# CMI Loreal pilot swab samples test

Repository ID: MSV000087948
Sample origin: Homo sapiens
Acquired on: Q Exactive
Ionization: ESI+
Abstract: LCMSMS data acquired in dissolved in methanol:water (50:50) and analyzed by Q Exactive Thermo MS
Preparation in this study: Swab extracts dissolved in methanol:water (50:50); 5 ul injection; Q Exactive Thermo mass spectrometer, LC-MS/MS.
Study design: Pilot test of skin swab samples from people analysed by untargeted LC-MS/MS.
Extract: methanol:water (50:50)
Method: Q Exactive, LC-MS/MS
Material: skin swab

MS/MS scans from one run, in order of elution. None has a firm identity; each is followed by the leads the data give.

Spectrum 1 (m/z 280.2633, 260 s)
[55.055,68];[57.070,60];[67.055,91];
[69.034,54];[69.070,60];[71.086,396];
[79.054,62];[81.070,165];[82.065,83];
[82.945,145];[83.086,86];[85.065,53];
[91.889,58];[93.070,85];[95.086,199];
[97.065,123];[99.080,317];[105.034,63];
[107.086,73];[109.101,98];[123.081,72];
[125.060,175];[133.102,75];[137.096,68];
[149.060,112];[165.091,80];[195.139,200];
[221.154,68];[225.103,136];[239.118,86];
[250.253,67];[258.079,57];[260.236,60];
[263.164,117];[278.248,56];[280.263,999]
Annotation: Assigned ions: 99.080 C6H11O+, 95.086 C7H11+, 71.086 C5H11+. Ion C18H34NO+, likely [M+H]+ of C18H33NO; structure open. Estimated probability 0.80.

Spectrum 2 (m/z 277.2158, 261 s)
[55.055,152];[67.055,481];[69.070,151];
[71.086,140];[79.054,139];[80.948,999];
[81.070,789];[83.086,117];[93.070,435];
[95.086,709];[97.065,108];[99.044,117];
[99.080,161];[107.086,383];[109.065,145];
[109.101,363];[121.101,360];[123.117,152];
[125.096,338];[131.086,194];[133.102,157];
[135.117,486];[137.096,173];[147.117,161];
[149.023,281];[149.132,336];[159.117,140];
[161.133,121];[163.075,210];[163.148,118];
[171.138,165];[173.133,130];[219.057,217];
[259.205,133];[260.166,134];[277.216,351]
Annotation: Composition C18H29O2+; not identified further. Estimated probability 1.00.

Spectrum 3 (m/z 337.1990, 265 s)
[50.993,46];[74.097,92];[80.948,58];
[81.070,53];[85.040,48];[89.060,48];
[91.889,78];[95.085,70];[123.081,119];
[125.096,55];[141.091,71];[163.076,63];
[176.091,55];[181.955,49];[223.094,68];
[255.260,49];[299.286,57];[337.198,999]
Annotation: Ion C17H30NaO5+, likely [M+Na]+ of C17H30O5; structure open. Another ion of the same compound would help confirm this. Estimated probability 0.74.

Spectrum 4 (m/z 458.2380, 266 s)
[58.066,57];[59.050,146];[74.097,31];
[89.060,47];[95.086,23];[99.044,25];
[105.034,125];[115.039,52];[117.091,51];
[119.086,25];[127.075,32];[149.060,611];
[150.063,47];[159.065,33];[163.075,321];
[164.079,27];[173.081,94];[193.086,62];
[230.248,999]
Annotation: Composition C22H36NO9+; not identified further. A better scan would help confirm this. Estimated probability 0.93.

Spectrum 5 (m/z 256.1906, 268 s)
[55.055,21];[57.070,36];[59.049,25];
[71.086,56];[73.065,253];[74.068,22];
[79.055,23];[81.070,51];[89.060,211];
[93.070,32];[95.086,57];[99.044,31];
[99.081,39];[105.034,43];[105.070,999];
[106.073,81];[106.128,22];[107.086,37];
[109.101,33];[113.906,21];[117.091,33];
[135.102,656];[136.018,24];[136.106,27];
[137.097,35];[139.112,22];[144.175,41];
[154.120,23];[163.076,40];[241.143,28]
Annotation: Ion C14H26NO3+, likely [M+NH4]+ of C14H22O3; structure open. Likely class: Benzene and substituted derivatives. Estimated probability 0.89.
Possible structures for C14H22O3 [M+NH4]+ (probability): CCOCCOCCOC(C)c1ccccc1 (in silico) (0.15); not listed (0.85)

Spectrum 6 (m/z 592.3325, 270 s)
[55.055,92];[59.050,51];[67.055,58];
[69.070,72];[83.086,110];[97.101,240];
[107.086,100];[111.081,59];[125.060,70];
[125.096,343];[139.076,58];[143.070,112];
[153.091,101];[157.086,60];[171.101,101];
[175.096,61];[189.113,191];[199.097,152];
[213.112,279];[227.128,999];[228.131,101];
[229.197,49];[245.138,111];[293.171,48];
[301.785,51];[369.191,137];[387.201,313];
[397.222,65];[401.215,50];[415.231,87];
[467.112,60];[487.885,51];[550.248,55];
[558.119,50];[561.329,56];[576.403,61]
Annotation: Ion formula probably C28H50NO12+.

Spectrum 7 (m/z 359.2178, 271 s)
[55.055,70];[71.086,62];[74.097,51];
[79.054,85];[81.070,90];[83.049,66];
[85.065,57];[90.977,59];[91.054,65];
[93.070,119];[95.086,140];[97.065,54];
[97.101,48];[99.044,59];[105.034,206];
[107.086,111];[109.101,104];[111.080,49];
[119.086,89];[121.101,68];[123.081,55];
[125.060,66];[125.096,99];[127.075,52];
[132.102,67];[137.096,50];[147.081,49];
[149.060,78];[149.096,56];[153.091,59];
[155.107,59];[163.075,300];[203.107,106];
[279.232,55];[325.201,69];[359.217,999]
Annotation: Ion formula probably C17H31N2O6+. This spectrum alone may not be enough to confirm it. Estimated probability 0.63.

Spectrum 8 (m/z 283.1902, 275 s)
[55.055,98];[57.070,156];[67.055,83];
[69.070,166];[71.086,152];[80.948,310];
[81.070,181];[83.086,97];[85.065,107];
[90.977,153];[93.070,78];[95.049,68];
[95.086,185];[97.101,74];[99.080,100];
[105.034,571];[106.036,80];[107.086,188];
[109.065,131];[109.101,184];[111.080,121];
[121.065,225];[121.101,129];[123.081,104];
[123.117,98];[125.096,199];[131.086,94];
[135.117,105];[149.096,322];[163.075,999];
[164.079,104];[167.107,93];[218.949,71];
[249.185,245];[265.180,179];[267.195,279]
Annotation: Ion C16H27O4+, likely [M+H]+ of C16H26O4; structure open. Estimated probability 0.86.

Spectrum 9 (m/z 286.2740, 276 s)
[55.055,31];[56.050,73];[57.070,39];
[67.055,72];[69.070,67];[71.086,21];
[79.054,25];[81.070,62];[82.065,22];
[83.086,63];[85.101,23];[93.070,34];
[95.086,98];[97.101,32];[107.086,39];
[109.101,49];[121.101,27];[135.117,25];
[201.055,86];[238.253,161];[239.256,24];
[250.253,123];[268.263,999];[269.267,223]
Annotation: Ion C17H36NO2+, likely [M+H]+ of C17H35NO2; structure open. Estimated probability 0.96.

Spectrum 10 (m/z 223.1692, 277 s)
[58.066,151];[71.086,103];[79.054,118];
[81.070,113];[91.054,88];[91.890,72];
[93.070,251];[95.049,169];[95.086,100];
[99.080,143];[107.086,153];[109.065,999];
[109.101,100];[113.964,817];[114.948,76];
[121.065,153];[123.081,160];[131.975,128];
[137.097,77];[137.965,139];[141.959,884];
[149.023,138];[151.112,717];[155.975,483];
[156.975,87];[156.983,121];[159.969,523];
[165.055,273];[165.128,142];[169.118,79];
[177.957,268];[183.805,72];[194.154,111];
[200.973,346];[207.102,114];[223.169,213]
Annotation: Ion formula probably C14H23O2+. A better scan would help confirm this. Much of the strong signal is not assigned to this ion.

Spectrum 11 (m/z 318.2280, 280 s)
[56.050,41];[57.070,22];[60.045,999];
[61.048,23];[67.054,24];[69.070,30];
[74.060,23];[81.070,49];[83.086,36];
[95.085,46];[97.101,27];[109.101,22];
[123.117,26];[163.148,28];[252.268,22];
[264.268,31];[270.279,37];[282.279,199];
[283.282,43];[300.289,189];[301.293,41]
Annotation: Ion formula probably C16H32NO5+. A better scan would help confirm this. Estimated probability 0.80.

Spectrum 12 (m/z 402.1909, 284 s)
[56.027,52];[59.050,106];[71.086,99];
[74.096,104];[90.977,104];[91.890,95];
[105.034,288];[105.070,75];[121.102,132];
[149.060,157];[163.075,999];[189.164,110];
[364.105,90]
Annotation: Ion formula probably C22H28NO6+. Estimated probability 0.63.

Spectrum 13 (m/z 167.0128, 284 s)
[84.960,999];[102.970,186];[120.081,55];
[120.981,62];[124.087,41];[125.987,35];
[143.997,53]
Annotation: Likely inorganic or metal-containing ion. Estimated probability 0.80.

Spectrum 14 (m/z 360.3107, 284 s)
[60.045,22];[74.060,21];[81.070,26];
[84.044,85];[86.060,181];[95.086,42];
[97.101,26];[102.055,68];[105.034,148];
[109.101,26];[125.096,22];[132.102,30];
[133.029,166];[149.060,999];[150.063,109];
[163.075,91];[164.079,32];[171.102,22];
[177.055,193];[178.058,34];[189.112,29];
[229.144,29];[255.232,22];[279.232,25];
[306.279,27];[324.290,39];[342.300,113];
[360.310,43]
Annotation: Ion formula probably C20H42NO4+.

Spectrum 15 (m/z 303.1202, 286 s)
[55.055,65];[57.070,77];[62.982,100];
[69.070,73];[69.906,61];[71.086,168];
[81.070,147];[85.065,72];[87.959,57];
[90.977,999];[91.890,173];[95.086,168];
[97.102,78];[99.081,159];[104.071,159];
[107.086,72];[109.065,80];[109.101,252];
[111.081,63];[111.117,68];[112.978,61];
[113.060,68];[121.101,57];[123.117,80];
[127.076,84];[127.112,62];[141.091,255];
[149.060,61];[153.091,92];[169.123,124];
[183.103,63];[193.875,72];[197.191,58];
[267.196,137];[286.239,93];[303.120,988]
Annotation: Ion formula probably C15H20NaO5+.
